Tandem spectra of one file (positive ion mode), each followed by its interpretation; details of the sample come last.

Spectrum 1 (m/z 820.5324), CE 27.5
60.0817 [11%] <C3H10N+>
67.0548 [3%]
71.0736 [6%]
81.0704 [4%] <C6H9+>
86.0970 [54%] <C5H12N+>
98.9845 [4%]
104.1072 [4%]
124.9999 [23%] <C2H6O4P+>
184.0734 [100%] <C5H15NO4P+>
820.5244 [6%]
What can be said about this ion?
Ion formula probably C42H79NO12P+. (p = 0.50).

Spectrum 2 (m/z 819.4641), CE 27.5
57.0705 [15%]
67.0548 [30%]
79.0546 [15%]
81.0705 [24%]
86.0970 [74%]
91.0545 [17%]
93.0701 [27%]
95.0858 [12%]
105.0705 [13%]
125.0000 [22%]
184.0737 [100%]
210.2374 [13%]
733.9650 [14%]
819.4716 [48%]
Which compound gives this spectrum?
Small ions: 105.0705 C8H9+, 95.0858 C7H11+, 93.0701 C7H9+, 91.0545 C7H7+, 86.0970 C5H12N+, 81.0705 C6H9+, 79.0546 C6H7+, 67.0548 C5H7+, 57.0705 C4H9+. Often a marker: 91.0545 (benzyl or tropylium); isomers are possible.

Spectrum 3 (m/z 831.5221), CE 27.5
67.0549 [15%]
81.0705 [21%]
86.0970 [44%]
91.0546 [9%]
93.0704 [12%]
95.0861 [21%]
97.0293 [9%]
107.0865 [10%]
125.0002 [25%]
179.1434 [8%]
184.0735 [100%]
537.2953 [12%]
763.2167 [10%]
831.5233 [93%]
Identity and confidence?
Small ions: 95.0861 C7H11+, 93.0704 C7H9+, 91.0546 C7H7+, 86.0970 C5H12N+, 81.0705 C6H9+, 67.0549 C5H7+.

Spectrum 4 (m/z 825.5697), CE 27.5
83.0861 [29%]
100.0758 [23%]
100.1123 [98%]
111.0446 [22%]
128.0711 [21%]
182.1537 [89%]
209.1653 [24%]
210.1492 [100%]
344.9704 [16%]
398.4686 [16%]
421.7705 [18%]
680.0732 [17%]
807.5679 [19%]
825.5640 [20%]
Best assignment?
Small ions: 128.0711 C6H10NO2+, 111.0446 C6H7O2+, 100.1123 C6H14N+, 100.0758 C5H10NO+, 83.0861 C6H11+.

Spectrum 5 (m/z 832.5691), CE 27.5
60.0815 [9%] <C3H10N+>
67.0549 [4%] <C5H7+>
71.0737 [4%]
81.0705 [3%]
86.0970 [48%] <C5H12N+>
98.9850 [4%] <H4O4P+>
104.1074 [4%]
124.9999 [21%] <C2H6O4P+>
184.0734 [100%] <C5H15NO4P+>
Identity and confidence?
Ion formula probably C44H83NO11P+. Class: Glycerophospholipids. (p = 0.72).

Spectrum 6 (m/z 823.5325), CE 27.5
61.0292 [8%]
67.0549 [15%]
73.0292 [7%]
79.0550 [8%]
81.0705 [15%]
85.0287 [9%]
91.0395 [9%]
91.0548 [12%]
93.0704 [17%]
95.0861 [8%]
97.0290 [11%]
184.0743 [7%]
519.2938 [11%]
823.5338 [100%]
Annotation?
Small ions: 97.0290 C5H5O2+, 95.0861 C7H11+, 93.0704 C7H9+, 91.0548 C7H7+, 91.0395 C3H7O3+, 85.0287 C4H5O2+, 81.0705 C6H9+, 67.0549 C5H7+. Often a marker: 91.0548 (benzyl or tropylium); isomers are possible.

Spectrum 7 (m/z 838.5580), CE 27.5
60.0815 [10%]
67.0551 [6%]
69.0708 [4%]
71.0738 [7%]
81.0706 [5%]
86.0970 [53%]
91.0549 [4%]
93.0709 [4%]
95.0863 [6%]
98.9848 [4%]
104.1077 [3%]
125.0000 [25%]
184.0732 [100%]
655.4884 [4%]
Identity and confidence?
Small ions: 95.0863 C7H11+, 86.0970 C5H12N+.

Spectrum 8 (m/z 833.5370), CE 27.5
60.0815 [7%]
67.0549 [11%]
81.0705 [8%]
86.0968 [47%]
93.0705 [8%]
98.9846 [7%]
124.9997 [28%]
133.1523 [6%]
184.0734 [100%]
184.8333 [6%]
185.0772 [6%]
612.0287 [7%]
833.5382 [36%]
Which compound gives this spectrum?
Small ions: 93.0705 C7H9+, 86.0968 C5H12N+, 81.0705 C6H9+, 67.0549 C5H7+.

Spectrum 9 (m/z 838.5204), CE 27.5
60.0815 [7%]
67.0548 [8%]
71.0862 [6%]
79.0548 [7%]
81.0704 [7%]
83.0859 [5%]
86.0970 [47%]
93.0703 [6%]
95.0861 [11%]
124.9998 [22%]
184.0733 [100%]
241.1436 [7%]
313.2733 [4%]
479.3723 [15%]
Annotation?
Small ions: 95.0861 C7H11+, 93.0703 C7H9+, 86.0970 C5H12N+, 83.0859 C6H11+, 81.0704 C6H9+, 79.0548 C6H7+, 71.0862 C5H11+, 67.0548 C5H7+.

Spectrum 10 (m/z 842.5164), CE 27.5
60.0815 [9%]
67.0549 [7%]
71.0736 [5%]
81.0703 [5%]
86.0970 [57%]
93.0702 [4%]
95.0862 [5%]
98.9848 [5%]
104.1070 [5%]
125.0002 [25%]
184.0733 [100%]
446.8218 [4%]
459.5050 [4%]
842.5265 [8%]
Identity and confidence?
Small ions: 104.1070 C5H14NO+, 86.0970 C5H12N+, 67.0549 C5H7+.

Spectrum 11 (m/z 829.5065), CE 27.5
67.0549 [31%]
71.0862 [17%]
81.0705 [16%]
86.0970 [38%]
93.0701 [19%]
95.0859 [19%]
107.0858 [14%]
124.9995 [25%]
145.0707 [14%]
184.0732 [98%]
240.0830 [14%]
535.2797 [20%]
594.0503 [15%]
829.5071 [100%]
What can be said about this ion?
Small ions: 107.0858 C8H11+, 95.0859 C7H11+, 93.0701 C7H9+, 86.0970 C5H12N+, 81.0705 C6H9+, 71.0862 C5H11+.

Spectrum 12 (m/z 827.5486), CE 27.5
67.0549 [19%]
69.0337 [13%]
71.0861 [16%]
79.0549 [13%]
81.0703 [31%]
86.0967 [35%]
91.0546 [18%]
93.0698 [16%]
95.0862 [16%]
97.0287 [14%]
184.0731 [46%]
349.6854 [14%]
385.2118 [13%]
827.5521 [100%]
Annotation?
Small ions: 97.0287 C5H5O2+, 95.0862 C7H11+, 93.0698 C7H9+, 91.0546 C7H7+, 86.0967 C5H12N+, 81.0703 C6H9+, 79.0549 C6H7+, 71.0861 C5H11+, 69.0337 C4H5O+. Often a marker: 91.0546 (benzyl or tropylium); isomers are possible.

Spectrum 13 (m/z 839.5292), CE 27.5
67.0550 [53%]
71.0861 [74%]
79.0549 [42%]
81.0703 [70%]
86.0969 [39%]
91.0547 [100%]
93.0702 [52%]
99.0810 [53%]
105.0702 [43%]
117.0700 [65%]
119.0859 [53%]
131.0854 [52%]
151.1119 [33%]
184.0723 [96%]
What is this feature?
Small ions: 151.1119 C10H15O+, 131.0854 C10H11+, 119.0859 C9H11+, 117.0700 C9H9+, 105.0702 C8H9+, 99.0810 C6H11O+, 93.0702 C7H9+, 91.0547 C7H7+, 86.0969 C5H12N+, 81.0703 C6H9+, 79.0549 C6H7+, 71.0861 C5H11+. Often a marker: 91.0547 (benzyl or tropylium); isomers are possible.

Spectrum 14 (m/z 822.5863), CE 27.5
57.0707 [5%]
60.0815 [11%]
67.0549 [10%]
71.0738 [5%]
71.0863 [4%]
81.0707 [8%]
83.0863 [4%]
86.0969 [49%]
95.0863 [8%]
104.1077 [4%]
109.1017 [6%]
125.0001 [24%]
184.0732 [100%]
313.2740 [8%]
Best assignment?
Small ions: 109.1017 C8H13+, 86.0969 C5H12N+.

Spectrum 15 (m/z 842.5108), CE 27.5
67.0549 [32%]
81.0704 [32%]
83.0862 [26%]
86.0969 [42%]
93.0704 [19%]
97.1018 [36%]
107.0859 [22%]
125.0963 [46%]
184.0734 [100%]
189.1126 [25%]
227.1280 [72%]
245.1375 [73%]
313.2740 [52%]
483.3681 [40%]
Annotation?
Small ions: 125.0963 C8H13O+, 107.0859 C8H11+, 97.1018 C7H13+, 93.0704 C7H9+, 86.0969 C5H12N+, 83.0862 C6H11+, 81.0704 C6H9+, 67.0549 C5H7+.

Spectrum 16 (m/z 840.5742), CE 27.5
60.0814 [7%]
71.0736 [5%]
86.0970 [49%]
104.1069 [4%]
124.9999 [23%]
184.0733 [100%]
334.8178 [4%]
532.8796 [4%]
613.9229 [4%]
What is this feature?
Small ions: 86.0970 C5H12N+, 60.0814 C3H10N+.

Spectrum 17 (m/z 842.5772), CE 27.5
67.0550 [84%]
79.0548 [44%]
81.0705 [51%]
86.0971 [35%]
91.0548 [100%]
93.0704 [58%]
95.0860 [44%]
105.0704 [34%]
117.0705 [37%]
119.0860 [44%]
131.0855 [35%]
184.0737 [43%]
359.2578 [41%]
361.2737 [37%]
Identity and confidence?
Small ions: 131.0855 C10H11+, 119.0860 C9H11+, 117.0705 C9H9+, 105.0704 C8H9+, 95.0860 C7H11+, 93.0704 C7H9+, 91.0548 C7H7+, 86.0971 C5H12N+, 81.0705 C6H9+, 79.0548 C6H7+. Often a marker: 91.0548 (benzyl or tropylium); isomers are possible.

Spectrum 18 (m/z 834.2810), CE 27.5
81.0343 [4%]
84.0451 [7%] <C4H6NO+>
96.0448 [19%] <C5H6NO+>
97.0288 [10%] <C5H5O2+>
98.0606 [8%] <C5H8NO+>
109.0286 [3%]
126.0552 [15%] <C6H8NO2+>
138.0550 [100%] <C7H8NO2+>
144.0655 [16%] <C6H10NO3+>
168.0658 [21%] <C8H10NO3+>
186.0763 [23%] <C8H12NO4+>
204.0874 [5%] <C8H14NO5+>
430.2812 [7%] <C22H40NO7+>
What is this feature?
Tentatively UDP-3-O-[(3R)-3-hydroxytetradecanoyl]-N-acetyl-glucosamine, CCCCCCCCCCCC(O)CC(=O)OC1C(O)C(CO)OC(OP(=O)(O)OP(=O)(O)OCC2OC(n3ccc(=O)[nH]c3=O)C(O)C2O)C1NC(C)=O or a related isomer (C31H53N3O19P2, [M+H]+). (p = 0.51).
Candidates for C31H53N3O19P2 [M+H]+, with the chance of each: 0.51 UDP-3-O-[(3R)-3-hydroxytetradecanoyl]-N-acetyl-glucosamine, CCCCCCCCCCCC(O)CC(=O)OC1C(O)C(CO)OC(OP(=O)(O)OP(=O)(O)OCC2OC(n3ccc(=O)[nH]c3=O)C(O)C2O)C1NC(C)=O | 0.07 CCCCCCCCCCCC(O)CC(=O)OC1C(O)C(CO)OC(OP(=O)(OCC2OC(n3ccc(=O)[nH]c3=O)C(O)C2O)OP(=O)(O)O)C1NC(C)=O | 0.42 something else

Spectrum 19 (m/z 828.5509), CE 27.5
67.0549 [46%] <C5H7+>
79.0552 [15%] <C6H7+>
81.0705 [28%] <C6H9+>
86.0970 [100%] <C5H12N+>
91.0550 [22%] <C7H7+>
95.0860 [23%] <C7H11+>
105.0703 [13%] <C8H9+>
121.0651 [20%] <C8H9O+>
146.9819 [62%] <C2H5NaO4P+>
184.0730 [23%]
645.4814 [41%]
769.4730 [34%]
771.2966 [14%]
828.5492 [19%] <precursor>
Best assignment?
Likely formula C46H80NO8P ([M+Na]+, ion C46H80NNaO8P+). Class: Glycerophospholipids. (p = 0.80).

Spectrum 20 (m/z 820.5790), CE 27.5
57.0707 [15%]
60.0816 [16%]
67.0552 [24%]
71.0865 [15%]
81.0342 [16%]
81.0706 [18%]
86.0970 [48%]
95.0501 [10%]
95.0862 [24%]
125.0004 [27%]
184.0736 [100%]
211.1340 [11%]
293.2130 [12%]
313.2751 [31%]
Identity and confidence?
Small ions: 95.0862 C7H11+, 86.0970 C5H12N+, 81.0342 C5H5O+.

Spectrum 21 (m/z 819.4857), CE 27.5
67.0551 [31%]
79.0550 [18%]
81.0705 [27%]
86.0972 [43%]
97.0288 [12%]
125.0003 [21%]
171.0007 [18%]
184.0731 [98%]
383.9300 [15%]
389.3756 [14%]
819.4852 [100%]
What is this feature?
Small ions: 97.0288 C5H5O2+, 81.0705 C6H9+.

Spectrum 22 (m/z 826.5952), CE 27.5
60.0814 [7%] <C3H10N+>
71.0736 [6%]
86.0971 [41%] <C5H12N+>
98.9843 [5%] <H4O4P+>
104.1076 [5%] <C5H14NO+>
124.9999 [22%] <C2H6O4P+>
184.0733 [100%] <C5H15NO4P+>
500.9961 [3%]
808.6081 [3%]
Identity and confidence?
Likely formula C46H84NO9P ([M+H]+, ion C46H85NO9P+). Class: Glycerophospholipids. (p = 0.86).

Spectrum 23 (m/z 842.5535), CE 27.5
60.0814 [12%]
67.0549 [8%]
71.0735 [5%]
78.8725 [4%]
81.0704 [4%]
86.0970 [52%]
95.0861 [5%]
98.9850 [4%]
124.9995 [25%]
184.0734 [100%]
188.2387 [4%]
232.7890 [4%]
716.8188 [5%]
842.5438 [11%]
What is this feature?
Small ions: 95.0861 C7H11+, 86.0970 C5H12N+.

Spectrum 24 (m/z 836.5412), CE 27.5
60.0815 [11%] <C3H10N+>
67.0549 [19%] <C5H7+>
71.0735 [14%]
81.0704 [17%] <C6H9+>
86.0970 [89%] <C5H12N+>
91.0549 [9%] <C7H7+>
93.0703 [11%] <C7H9+>
95.0860 [16%] <C7H11+>
119.0861 [9%] <C9H11+>
125.0002 [18%]
184.0733 [100%]
653.4751 [30%]
777.4572 [11%]
836.5405 [10%] <precursor>
What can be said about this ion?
Ion formula probably C44H80NNaO10P+. Class: Glycerophospholipids. (p = 0.82).

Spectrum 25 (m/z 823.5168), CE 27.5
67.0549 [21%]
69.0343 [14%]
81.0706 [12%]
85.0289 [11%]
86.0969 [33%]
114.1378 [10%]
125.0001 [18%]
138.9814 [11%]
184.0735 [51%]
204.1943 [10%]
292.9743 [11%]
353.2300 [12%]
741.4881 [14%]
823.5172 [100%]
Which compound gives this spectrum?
Small ions: 86.0969 C5H12N+, 85.0289 C4H5O2+, 81.0706 C6H9+, 67.0549 C5H7+.

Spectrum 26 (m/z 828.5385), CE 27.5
60.0816 [12%] <C3H10N+>
71.0736 [4%]
86.0970 [49%] <C5H12N+>
98.9846 [4%] <H4O4P+>
104.1075 [3%]
125.0000 [24%] <C2H6O4P+>
184.0733 [100%] <C5H15NO4P+>
828.5504 [16%]
Annotation?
Ion formula probably C44H79NO11P+. Class: Glycerophospholipids. (p = 0.87).

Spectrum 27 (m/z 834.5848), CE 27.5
60.0815 [9%] <C3H10N+>
71.0735 [3%]
86.0969 [44%] <C5H12N+>
98.9844 [4%]
104.1074 [4%]
125.0000 [24%] <C2H6O4P+>
184.0733 [100%] <C5H15NO4P+>
What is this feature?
Tentatively the lipid PC 36:2;O3 (C44H84NO11P, [M+H]+). (p = 0.53).

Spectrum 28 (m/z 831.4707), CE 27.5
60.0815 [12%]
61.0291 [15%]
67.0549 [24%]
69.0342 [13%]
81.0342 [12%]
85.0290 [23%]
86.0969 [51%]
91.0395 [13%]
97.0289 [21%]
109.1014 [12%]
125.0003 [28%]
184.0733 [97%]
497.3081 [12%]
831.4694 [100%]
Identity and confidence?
Small ions: 109.1014 C8H13+, 97.0289 C5H5O2+, 91.0395 C3H7O3+, 86.0969 C5H12N+, 85.0290 C4H5O2+, 81.0342 C5H5O+, 69.0342 C4H5O+, 67.0549 C5H7+. Often a marker: 85.0290 (the acylcarnitine marker); isomers are possible.

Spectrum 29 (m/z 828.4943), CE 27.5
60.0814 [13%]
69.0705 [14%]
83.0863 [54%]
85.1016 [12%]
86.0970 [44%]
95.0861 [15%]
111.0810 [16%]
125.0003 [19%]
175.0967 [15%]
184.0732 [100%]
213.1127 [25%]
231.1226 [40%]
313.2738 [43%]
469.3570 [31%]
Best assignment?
Small ions: 111.0810 C7H11O+, 95.0861 C7H11+, 86.0970 C5H12N+, 85.1016 C6H13+, 69.0705 C5H9+, 60.0814 C3H10N+.

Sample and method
Species named by the depositors: Physcomitrium patens
Acquired on: Q Exactive
Project: Reference metabolome of Physcomitrium patens, several tissues, redundant spectra removed
